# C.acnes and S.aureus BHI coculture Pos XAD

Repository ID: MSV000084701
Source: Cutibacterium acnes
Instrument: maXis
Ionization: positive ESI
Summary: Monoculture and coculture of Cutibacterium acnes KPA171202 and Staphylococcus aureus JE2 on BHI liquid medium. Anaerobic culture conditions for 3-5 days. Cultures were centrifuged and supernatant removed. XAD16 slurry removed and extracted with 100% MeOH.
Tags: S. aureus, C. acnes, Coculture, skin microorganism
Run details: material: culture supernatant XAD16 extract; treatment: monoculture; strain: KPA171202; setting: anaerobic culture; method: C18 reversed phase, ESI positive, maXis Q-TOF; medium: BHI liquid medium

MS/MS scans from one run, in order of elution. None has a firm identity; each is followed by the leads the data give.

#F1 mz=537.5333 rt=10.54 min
281.2940 : 122 "C18H37N2+"
282.2777 : 1000 "C18H36NO+"
283.2804 : 192
284.2849 : 18
299.3035 : 117 "C18H39N2O+"
300.3057 : 32
Interpretation: Tentatively N-[2-(hexadecanoylamino)ethyl]hexadecanamide, CCCCCCCCCCCCCCCC(=O)NCCNC(=O)CCCCCCCCCCCCCCC or a related isomer (C34H68N2O2, [M+H]+). Class: Fatty Acyls.
Ranked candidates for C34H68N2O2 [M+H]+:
- N-[2-(hexadecanoylamino)ethyl]hexadecanamide, CCCCCCCCCCCCCCCC(=O)NCCNC(=O)CCCCCCCCCCCCCCC (68%)
- something else (32%)

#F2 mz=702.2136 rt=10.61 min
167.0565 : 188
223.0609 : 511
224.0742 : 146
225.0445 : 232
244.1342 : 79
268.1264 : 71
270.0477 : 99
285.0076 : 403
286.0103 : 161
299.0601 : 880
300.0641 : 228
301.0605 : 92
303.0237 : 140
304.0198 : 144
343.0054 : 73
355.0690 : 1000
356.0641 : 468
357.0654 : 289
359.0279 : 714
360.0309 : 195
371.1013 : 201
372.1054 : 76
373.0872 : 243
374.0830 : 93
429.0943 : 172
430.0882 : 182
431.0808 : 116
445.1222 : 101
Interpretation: Reads as siloxane background ion.

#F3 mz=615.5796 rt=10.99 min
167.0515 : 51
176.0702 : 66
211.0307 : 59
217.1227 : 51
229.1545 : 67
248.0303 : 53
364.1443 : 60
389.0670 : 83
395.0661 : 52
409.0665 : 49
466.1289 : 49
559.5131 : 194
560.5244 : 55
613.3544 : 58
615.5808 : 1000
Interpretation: Ion formula C38H76N2NaO2+; adduct and structure open. This ion alone may not settle the call.

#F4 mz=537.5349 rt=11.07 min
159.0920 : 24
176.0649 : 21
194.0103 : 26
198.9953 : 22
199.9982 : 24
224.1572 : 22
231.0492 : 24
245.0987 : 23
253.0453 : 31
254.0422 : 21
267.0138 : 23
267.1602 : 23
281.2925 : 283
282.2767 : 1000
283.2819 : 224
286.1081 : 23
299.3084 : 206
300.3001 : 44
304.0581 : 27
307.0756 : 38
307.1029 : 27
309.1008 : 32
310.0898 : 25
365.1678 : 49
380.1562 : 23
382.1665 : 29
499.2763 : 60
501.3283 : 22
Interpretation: Ion formula C34H69N2O2+; adduct and structure open. A better scan would help confirm this.

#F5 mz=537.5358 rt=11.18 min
211.0401 : 30
227.0510 : 33
253.0401 : 127
254.0462 : 38
256.2597 : 45
260.0829 : 29
281.2913 : 118
282.2778 : 1000 "C18H36NO+"
283.2849 : 301
294.7313 : 27
299.3041 : 114 "C18H39N2O+"
309.1024 : 107
365.1667 : 123
366.1149 : 32
368.1418 : 36
377.1467 : 36
426.0964 : 28
490.2737 : 32
495.1606 : 32
497.2359 : 35
499.2794 : 254
500.2711 : 73
537.5437 : 35
Interpretation: Likely N-[2-(hexadecanoylamino)ethyl]hexadecanamide, CCCCCCCCCCCCCCCC(=O)NCCNC(=O)CCCCCCCCCCCCCCC or a close isomer (C34H68N2O2, [M+H]+).
Ranked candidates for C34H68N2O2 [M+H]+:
- N-[2-(hexadecanoylamino)ethyl]hexadecanamide, CCCCCCCCCCCCCCCC(=O)NCCNC(=O)CCCCCCCCCCCCCCC (71%)
- something else (29%)

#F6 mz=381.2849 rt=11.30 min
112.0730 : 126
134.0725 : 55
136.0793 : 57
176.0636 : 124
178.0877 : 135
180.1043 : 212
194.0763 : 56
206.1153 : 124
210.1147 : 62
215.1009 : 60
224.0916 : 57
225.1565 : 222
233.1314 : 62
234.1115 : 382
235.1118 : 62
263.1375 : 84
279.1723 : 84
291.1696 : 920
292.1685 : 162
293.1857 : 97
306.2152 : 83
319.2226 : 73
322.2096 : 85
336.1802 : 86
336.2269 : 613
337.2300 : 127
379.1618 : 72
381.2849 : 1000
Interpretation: Precursor loses C2H7N to 336.2269.

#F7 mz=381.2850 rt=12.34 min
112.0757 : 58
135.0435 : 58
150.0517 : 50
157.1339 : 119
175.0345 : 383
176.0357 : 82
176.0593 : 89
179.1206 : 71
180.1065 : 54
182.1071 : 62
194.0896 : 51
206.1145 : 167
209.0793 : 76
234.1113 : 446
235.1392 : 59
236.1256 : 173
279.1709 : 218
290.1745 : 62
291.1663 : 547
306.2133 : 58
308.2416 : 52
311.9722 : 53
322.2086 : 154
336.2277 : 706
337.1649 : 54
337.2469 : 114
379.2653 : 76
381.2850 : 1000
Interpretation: Tentative composition C20H37N4O3+.

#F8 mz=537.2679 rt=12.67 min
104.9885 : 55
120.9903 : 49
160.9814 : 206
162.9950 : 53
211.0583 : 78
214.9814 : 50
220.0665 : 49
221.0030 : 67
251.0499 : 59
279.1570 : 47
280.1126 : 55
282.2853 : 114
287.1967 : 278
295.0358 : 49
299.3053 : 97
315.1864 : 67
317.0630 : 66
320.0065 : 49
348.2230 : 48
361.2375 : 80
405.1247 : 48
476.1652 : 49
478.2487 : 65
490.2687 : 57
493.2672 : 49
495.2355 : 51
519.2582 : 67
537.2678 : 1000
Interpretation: Precursor loses H2O to 519.2582, C6H8O6 to 361.2375.

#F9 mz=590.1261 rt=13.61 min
97.0262 : 180
115.0878 : 47
116.0682 : 57
136.0612 : 62
152.0569 : 1000 "C5H6N5O+"
153.0376 : 72
153.0596 : 119
159.0781 : 46
199.0689 : 85
211.1430 : 51
243.1344 : 74
244.1317 : 73
249.1100 : 54
268.1623 : 45
296.9292 : 70
303.0026 : 53
312.1534 : 51
354.1069 : 47
358.2316 : 49
361.1153 : 46
384.0368 : 56
416.8593 : 48
443.3637 : 69
455.2850 : 50
470.9418 : 60
480.8315 : 46
Interpretation: Tentative composition C19H25N7O13P+. A better scan would help confirm this.
Ranked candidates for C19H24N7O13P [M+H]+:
- N=c1nc(O)c2ncn(C3OC(COP(=O)(O)OC4C(O)C(CO)OC4n4ccc(O)nc4=O)C(O)C3O)c2[nH]1 (15%)
- Nc1nc2c(ncn2C2OC(CO)C(OP(=O)(O)OCC3OC(n4ccc(=O)[nH]c4=O)C(O)C3O)C2O)c(=O)[nH]1 (11%)
- Nc1nc2c(ncn2C2OC(COP(=O)(O)OC3C(CO)OC(n4ccc(=O)[nH]c4=O)C3O)C(O)C2O)c(=O)[nH]1 (7%)
- Nc1nc2c(ncn2C2OC(CO)C(OP(=O)(O)OC3C(CO)OC(n4ccc(=O)[nH]c4=O)C3O)C2O)c(=O)[nH]1 (3%)
- something else (64%)
